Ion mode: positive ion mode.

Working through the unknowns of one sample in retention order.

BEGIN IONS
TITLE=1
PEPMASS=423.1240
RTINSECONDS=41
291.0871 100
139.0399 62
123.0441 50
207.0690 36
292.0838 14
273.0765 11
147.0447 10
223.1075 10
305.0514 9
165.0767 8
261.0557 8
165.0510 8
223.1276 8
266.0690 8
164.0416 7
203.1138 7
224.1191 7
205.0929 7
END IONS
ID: Tentative composition C18H24NaO10+. This scan alone may not settle the call. Estimated probability 0.64.
Fragment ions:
  123.0441 C7H7O2+
  139.0399 C7H7O3+
  147.0447 C9H7O2+
  165.0767 C6H13O5+
  273.0765 C15H13O5+ loss of C3H11NaO5
  291.0871 C15H15O6+ loss of C3H9NaO4
  305.0514 C11H13O10+ loss of C7H11Na

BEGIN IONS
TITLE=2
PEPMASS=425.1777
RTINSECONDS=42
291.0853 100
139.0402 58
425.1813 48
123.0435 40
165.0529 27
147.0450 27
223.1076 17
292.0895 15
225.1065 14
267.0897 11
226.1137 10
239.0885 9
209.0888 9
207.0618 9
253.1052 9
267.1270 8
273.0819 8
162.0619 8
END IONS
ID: Tentative composition C19H30NaO9+. Another ion of the same compound would help confirm this. Estimated probability 0.70.
Fragment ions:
  123.0435 C7H7O2+
  147.0450 C9H7O2+
  165.0529 C7H10NaO3+
  239.0885 C10H16NaO5+ loss of C9H14O4
  253.1052 C11H18NaO5+ loss of C8H12O4
  291.0853 C13H16NaO6+ loss of C6H14O3
  425.1813 precursor

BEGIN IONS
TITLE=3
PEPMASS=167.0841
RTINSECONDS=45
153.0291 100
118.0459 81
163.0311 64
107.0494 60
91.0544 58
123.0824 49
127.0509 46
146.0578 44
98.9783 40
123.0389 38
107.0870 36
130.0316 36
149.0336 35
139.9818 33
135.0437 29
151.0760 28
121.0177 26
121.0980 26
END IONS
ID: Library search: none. Formula: undetermined. Low-mass fragments fit 91.0544 C7H7+. Often a marker: 91.0544 (benzyl or tropylium); isomers are possible.

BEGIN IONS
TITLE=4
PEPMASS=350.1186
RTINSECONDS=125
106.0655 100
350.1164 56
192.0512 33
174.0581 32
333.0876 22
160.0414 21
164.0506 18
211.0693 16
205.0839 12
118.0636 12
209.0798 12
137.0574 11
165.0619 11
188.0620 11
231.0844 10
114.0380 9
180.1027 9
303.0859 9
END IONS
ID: [M+H]+ of C16H19N3O4S; a weak lead is Ampicillin, CC1(C)SC2C(NC(=O)C(N)c3ccccc3)C(=O)N2C1C(=O)O or something close to it. This scan alone may not settle the call. Estimated probability 0.57.
Structure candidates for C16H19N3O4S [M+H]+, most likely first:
  0.57 Ampicillin, CC1(C)SC2C(NC(=O)C(N)c3ccccc3)C(=O)N2C1C(=O)O
  0.43 not listed
Fragment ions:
  106.0655 C7H8N+
  114.0380 C5H8NS+
  174.0581 C7H12NO2S+ loss of C9H8N2O2
  180.1027 C10H14NO2+ loss of C6H6N2O2S
  205.0839 C10H11N3O2+•
  209.0798 C9H11N3O3+•
  231.0844 C14H15OS+ loss of C2H5N3O3
  350.1164 precursor

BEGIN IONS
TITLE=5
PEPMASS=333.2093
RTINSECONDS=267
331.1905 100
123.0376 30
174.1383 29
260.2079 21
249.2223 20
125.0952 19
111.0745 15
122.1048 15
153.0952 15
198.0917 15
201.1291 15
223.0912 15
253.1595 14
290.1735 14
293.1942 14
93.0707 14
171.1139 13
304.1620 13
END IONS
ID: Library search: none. Formula: undetermined. Low-mass fragments fit 93.0707 C7H9+.

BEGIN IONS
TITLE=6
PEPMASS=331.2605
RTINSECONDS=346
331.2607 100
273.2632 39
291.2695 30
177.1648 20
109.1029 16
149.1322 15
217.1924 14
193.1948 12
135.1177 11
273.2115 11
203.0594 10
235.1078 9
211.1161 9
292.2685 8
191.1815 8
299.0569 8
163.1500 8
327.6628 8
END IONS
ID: Tentative composition C20H36NaO2+.

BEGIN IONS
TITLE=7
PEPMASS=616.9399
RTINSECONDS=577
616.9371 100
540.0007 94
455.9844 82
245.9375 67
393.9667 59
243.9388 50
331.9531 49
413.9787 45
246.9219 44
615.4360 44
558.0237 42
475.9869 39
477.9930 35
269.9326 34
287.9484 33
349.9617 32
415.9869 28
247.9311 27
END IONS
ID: Reads as inorganic or metal-containing ion. Estimated probability 0.65.

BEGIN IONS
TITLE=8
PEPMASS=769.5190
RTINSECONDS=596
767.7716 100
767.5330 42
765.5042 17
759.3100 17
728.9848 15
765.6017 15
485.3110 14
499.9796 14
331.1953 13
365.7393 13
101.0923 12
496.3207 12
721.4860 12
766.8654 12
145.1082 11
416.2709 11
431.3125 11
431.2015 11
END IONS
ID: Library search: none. Formula: undetermined. Low-mass fragments fit 145.1082 C5H13N4O+.
